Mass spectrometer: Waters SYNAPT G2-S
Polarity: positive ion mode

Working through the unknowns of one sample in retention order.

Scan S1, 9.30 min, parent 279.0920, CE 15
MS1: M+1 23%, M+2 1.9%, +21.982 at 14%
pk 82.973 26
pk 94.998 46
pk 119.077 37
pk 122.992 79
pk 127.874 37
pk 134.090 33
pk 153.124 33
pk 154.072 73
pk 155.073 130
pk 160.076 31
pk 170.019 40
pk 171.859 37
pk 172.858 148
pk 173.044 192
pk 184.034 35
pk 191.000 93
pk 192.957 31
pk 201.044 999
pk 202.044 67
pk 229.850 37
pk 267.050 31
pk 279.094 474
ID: [M+H]+ of C18H15OP; best candidate, uncertain: Triphenylphosphine oxide, O=P(c1ccccc1)(c1ccccc1)c1ccccc1. Estimated probability 0.62.
Possible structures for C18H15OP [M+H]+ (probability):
- Triphenylphosphine oxide, O=P(c1ccccc1)(c1ccccc1)c1ccccc1: 0.62
- something else: 0.38
Peak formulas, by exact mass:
- m/z 201.044 C12H10OP+ loss of C6H6
- m/z 279.094 C18H16OP+ precursor

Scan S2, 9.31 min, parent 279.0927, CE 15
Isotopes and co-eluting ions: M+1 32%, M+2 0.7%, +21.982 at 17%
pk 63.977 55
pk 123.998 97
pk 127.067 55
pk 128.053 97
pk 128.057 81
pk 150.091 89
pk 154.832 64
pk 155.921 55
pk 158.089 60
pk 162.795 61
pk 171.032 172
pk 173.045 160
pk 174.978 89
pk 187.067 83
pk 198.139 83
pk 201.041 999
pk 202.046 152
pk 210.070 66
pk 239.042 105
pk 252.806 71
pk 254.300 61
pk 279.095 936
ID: Composition C18H16OP+; not identified further. Much of the strong signal is not assigned to this ion.

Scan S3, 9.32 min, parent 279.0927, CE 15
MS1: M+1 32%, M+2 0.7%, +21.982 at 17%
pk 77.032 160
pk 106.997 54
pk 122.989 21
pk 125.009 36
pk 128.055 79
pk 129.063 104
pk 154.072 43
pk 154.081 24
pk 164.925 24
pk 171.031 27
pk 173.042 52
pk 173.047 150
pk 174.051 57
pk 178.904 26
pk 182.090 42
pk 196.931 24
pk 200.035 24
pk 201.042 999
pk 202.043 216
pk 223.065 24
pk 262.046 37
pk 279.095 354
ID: Composition C18H16OP+; not identified further. This scan alone may not settle the call. Much of the strong signal is not assigned to this ion.

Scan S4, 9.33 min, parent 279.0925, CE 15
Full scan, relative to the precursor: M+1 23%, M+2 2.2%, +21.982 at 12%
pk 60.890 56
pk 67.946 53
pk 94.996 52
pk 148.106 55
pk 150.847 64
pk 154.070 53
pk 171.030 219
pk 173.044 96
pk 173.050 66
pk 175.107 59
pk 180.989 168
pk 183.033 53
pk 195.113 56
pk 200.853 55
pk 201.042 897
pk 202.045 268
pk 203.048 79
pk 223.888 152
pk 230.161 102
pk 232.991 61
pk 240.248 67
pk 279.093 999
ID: Composition C18H16OP+; not identified further. Much of the strong signal is not assigned to this ion.

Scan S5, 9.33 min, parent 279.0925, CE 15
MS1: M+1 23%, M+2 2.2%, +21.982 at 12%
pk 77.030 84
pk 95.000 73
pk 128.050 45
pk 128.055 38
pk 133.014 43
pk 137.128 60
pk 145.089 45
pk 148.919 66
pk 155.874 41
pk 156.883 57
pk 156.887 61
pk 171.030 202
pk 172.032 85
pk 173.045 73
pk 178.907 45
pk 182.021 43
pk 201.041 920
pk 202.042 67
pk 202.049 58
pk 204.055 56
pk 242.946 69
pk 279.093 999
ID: Composition C18H16OP+; not identified further. Much of the strong signal is not assigned to this ion.

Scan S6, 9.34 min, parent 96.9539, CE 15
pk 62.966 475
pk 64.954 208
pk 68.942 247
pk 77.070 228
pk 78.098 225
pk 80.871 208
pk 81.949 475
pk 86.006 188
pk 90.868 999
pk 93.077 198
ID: Neutral losses: H2S to 62.966.

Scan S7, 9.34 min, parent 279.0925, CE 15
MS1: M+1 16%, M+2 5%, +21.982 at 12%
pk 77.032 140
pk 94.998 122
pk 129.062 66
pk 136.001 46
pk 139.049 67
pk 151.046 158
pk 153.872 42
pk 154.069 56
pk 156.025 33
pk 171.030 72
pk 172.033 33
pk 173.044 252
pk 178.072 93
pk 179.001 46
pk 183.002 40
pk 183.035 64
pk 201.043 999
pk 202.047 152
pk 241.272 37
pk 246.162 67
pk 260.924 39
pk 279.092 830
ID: Composition C18H16OP+; not identified further. Much of the strong signal is not assigned to this ion.

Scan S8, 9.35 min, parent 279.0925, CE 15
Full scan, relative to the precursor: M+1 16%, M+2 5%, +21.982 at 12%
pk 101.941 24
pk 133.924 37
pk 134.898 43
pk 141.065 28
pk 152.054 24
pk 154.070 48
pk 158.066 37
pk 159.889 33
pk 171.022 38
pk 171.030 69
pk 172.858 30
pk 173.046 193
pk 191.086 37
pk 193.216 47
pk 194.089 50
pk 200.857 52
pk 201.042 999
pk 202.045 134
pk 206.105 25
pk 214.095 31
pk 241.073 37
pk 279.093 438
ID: Composition C18H16OP+; not identified further. This scan alone may not settle the call. Much of the strong signal is not assigned to this ion.

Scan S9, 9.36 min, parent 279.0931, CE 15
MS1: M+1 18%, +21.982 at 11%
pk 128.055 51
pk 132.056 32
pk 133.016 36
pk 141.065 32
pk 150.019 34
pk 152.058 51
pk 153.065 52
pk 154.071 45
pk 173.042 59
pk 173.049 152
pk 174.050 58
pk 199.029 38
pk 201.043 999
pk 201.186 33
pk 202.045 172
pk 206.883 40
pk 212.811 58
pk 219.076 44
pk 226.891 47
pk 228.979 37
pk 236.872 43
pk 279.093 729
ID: [M+H]+ of C18H15OP; best candidate, uncertain: Triphenylphosphine oxide, O=P(c1ccccc1)(c1ccccc1)c1ccccc1. Much of the strong signal is not assigned to this ion.

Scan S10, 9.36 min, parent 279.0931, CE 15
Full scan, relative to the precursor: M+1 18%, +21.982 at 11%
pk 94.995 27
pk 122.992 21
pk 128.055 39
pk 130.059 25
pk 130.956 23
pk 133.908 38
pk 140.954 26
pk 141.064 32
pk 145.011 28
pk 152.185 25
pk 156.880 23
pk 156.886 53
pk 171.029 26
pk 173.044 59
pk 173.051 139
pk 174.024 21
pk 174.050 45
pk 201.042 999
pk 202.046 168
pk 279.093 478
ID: [M+H]+ of C18H15OP, probably Triphenylphosphine oxide, O=P(c1ccccc1)(c1ccccc1)c1ccccc1. Much of the strong signal is not assigned to this ion.

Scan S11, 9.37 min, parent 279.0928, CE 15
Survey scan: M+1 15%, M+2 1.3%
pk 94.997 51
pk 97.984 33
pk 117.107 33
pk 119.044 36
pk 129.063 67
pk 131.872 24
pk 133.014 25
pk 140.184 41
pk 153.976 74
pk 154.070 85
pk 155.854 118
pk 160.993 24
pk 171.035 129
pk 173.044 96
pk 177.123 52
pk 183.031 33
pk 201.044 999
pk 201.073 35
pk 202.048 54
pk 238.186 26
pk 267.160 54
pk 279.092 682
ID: [M+H]+ of C18H15OP; best candidate, uncertain: Triphenylphosphine oxide, O=P(c1ccccc1)(c1ccccc1)c1ccccc1. Class: Benzene and substituted derivatives. Estimated probability 0.62.
Possible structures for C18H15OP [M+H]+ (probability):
- Triphenylphosphine oxide, O=P(c1ccccc1)(c1ccccc1)c1ccccc1: 0.62
- something else: 0.38
Peak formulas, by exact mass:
- m/z 201.044 C12H10OP+ loss of C6H6
- m/z 279.092 C18H16OP+ precursor

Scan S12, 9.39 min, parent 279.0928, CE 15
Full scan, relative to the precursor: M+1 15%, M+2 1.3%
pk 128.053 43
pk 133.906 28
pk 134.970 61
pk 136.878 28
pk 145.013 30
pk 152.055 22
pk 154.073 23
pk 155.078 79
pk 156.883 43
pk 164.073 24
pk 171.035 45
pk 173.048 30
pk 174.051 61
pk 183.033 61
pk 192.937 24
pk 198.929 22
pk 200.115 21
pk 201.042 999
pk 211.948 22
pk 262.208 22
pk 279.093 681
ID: [M+H]+ of C18H15OP; best candidate, uncertain: Triphenylphosphine oxide, O=P(c1ccccc1)(c1ccccc1)c1ccccc1. Much of the strong signal is not assigned to this ion.

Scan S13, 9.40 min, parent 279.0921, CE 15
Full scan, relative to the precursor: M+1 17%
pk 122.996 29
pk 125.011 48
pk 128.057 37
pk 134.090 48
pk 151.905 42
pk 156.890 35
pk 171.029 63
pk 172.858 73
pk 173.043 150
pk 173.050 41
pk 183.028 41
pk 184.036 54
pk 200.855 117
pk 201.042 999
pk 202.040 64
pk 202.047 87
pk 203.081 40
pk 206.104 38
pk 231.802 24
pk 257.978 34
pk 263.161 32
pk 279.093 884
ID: [M+H]+ of C18H15OP, probably Triphenylphosphine oxide, O=P(c1ccccc1)(c1ccccc1)c1ccccc1. Much of the strong signal is not assigned to this ion.

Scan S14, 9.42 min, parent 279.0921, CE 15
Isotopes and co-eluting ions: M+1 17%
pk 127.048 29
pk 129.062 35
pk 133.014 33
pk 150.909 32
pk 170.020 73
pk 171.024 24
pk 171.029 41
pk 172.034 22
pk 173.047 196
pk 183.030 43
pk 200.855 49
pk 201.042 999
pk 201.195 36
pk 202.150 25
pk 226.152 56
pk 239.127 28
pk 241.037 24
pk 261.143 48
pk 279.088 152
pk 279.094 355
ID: [M+H]+ of C18H15OP; best candidate, uncertain: Triphenylphosphine oxide, O=P(c1ccccc1)(c1ccccc1)c1ccccc1. Much of the strong signal is not assigned to this ion.

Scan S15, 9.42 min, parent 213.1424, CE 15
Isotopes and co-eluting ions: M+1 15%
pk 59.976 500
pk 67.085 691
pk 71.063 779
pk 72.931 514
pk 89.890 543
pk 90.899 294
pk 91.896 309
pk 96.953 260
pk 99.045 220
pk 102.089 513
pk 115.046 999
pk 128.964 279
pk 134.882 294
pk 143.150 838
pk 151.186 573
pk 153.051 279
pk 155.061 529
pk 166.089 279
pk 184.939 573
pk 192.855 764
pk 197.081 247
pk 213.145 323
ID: Neutral losses: C6H10O4 to 67.085.

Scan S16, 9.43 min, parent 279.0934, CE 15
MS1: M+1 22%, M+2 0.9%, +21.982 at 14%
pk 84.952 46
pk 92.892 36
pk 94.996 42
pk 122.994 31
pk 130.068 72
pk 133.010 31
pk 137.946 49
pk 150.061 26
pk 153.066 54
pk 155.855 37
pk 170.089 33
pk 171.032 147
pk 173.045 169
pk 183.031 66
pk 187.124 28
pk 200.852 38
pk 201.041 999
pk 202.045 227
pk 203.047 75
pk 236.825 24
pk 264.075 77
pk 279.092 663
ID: [M+H]+ of C18H15OP, probably Triphenylphosphine oxide, O=P(c1ccccc1)(c1ccccc1)c1ccccc1. Much of the strong signal is not assigned to this ion.

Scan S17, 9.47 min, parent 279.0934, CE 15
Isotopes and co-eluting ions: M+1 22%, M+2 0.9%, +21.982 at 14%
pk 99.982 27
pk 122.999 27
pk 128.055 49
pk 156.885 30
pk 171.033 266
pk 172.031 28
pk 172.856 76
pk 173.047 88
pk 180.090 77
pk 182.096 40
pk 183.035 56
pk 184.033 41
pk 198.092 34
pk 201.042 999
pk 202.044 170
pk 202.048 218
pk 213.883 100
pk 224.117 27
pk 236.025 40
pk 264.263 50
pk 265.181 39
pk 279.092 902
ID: [M+H]+ of C18H15OP, probably Triphenylphosphine oxide, O=P(c1ccccc1)(c1ccccc1)c1ccccc1. Much of the strong signal is not assigned to this ion.

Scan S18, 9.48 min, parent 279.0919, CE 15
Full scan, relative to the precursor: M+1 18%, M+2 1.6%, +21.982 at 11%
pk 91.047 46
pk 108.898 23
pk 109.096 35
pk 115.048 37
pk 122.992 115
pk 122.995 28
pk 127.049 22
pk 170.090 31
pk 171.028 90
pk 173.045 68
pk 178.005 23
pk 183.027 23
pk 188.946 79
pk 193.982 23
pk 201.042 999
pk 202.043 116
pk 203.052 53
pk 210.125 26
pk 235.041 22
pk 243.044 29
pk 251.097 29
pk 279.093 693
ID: [M+H]+ of C18H15OP, probably Triphenylphosphine oxide, O=P(c1ccccc1)(c1ccccc1)c1ccccc1. Much of the strong signal is not assigned to this ion.

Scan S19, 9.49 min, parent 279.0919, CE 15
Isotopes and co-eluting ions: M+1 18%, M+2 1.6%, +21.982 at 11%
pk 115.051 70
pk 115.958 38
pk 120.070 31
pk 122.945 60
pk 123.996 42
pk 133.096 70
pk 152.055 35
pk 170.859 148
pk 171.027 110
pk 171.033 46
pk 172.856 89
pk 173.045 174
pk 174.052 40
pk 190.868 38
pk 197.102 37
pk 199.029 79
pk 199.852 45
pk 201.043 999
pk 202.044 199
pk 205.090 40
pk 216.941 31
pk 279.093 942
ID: [M+H]+ of C18H15OP; best candidate, uncertain: Triphenylphosphine oxide, O=P(c1ccccc1)(c1ccccc1)c1ccccc1. Class: Benzene and substituted derivatives. Estimated probability 0.69.
Possible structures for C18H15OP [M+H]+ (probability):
- Triphenylphosphine oxide, O=P(c1ccccc1)(c1ccccc1)c1ccccc1: 0.69
- something else: 0.31
Peak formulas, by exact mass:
- m/z 199.029 C12H8OP+ loss of C6H8
- m/z 201.043 C12H10OP+ loss of C6H6
- m/z 279.093 C18H16OP+ precursor

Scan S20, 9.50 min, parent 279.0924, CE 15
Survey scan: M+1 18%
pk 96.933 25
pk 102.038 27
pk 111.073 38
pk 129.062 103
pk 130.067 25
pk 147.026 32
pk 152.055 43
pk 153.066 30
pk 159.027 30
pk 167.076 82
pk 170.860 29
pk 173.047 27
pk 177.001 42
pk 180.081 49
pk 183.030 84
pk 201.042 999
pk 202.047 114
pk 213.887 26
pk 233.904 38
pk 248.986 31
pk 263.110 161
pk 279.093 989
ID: [M+H]+ of C18H15OP; best candidate, uncertain: Triphenylphosphine oxide, O=P(c1ccccc1)(c1ccccc1)c1ccccc1. Much of the strong signal is not assigned to this ion.

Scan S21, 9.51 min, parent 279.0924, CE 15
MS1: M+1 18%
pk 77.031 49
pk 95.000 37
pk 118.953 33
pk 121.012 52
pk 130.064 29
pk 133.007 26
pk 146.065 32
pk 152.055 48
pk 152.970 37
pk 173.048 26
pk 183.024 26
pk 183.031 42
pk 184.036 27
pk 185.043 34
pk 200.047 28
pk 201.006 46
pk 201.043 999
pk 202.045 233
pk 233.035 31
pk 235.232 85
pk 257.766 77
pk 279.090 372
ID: [M+H]+ of C18H15OP; best candidate, uncertain: Triphenylphosphine oxide, O=P(c1ccccc1)(c1ccccc1)c1ccccc1. Much of the strong signal is not assigned to this ion.

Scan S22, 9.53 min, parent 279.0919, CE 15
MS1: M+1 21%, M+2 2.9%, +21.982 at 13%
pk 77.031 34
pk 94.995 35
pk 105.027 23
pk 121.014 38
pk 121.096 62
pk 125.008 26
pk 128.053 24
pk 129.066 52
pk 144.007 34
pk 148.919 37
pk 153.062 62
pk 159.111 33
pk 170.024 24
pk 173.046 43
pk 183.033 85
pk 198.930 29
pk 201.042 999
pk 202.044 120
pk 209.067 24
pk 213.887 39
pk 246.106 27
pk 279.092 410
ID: Composition C18H16OP+; not identified further. This scan alone may not settle the call. Much of the strong signal is not assigned to this ion.
